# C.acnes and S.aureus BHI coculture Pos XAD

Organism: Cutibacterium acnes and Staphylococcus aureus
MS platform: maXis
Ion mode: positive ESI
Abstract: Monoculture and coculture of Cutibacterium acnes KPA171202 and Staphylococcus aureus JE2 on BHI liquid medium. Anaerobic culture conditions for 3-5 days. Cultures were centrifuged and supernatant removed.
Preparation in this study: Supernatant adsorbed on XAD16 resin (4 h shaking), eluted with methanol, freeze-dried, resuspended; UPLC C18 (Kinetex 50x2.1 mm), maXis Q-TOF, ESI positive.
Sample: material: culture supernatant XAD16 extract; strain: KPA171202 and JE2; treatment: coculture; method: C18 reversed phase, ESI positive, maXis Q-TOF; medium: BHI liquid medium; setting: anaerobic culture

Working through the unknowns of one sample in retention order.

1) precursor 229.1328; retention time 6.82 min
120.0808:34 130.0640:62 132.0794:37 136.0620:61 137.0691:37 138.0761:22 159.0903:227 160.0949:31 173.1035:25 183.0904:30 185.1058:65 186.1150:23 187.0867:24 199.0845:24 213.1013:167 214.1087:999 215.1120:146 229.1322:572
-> Likely Aureusimine B, CC(C)c1ncc(Cc2ccccc2)[nH]c1=O (C14H16N2O, [M+H]+). Likely class: Diazines. (p = 0.72).
Chance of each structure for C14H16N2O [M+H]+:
  Aureusimine B, CC(C)c1ncc(Cc2ccccc2)[nH]c1=O, p=0.72
  not listed, p=0.28
Peak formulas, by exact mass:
  130.0640 = C9H8N+
  159.0903 = C10H11N2+
  185.1058 = C12H13N2+
  213.1013 = C13H13N2O+
  214.1087 = C13H14N2O+•
  229.1322 = C14H17N2O+ (precursor)

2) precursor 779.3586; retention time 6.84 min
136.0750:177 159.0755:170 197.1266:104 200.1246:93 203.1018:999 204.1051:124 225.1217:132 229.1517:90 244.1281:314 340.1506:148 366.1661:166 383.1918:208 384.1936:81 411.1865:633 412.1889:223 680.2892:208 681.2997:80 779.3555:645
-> Ion formula probably C37H52N6NaO11+. This ion alone may not settle the call. (p = 0.77).
Peak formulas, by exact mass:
  136.0750 = C8H10NO+
  159.0755 = C6H11N2O3+
  197.1266 = C10H17N2O2+
  200.1246 = C8H19NNaO3+
  225.1217 = C11H17N2O3+
  779.3555 = C37H52N6NaO11+ (precursor)

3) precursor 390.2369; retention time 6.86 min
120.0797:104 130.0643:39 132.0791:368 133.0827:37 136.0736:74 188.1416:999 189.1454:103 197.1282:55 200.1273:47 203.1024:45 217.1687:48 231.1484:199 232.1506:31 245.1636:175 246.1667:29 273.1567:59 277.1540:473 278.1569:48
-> Ion formula probably C21H32N3O4+. (p = 0.78).
Peak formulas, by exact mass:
  120.0797 = C8H10N+
  132.0791 = C9H10N+
  136.0736 = C8H10NO+
  188.1416 = C13H18N+
  197.1282 = C10H17N2O2+
  200.1273 = C10H18NO3+
  217.1687 = C14H21N2+
  231.1484 = C14H19N2O+
  245.1636 = C15H21N2O+
  273.1567 = C16H21N2O2+
  277.1540 = C15H21N2O3+

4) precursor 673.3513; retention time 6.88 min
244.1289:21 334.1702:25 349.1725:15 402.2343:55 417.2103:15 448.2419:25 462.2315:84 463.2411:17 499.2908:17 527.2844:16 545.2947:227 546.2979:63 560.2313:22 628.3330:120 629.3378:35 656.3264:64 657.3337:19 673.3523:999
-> Likely formula C31H50N6O9 ([M+Na]+, ion C31H50N6NaO9+). (p = 0.77).
Peak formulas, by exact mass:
  527.2844 = C28H39N4O6+
  545.2947 = C28H41N4O7+
  560.2313 = C24H35N5NaO9+
  673.3523 = C31H50N6NaO9+ (precursor)

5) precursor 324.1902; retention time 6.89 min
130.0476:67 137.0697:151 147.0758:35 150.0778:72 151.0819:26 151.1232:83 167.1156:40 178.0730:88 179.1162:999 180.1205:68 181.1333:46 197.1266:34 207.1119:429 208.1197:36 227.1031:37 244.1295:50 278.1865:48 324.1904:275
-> Likely formula C16H25N3O4 ([M+H]+, ion C16H26N3O4+). (p = 0.87).
Peak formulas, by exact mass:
  137.0697 = C7H9N2O+
  179.1162 = C10H15N2O+
  207.1119 = C11H15N2O2+
  324.1904 = C16H26N3O4+ (precursor)

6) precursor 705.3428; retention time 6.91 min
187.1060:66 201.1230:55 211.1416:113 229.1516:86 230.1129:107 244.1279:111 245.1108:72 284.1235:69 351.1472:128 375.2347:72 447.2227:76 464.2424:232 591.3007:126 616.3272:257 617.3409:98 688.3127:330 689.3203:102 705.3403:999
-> Formula candidates: C32H53N2O15+ (score 0.29, explains 97%). Losses from the precursor: NH3 to 688.3127.

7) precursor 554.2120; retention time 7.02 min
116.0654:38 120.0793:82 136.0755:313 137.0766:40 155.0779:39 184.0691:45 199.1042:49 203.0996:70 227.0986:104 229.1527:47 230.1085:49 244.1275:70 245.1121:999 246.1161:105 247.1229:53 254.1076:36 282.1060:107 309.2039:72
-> Ion formula probably C28H32N3O9+. This scan alone may not settle the call. (p = 0.73).
Peak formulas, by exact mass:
  120.0793 = C8H10N+
  136.0755 = C8H10NO+
  184.0691 = C7H10N3O3+
  229.1527 = C11H21N2O3+
  244.1275 = C10H18N3O4+
  245.1121 = C10H17N2O5+
  282.1060 = C12H16N3O5+

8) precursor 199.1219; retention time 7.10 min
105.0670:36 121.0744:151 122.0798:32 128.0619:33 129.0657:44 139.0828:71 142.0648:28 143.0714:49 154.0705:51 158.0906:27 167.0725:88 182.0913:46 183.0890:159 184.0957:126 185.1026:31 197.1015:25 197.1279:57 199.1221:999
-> Composition C13H15N2+; not identified further. This scan alone may not settle the call.
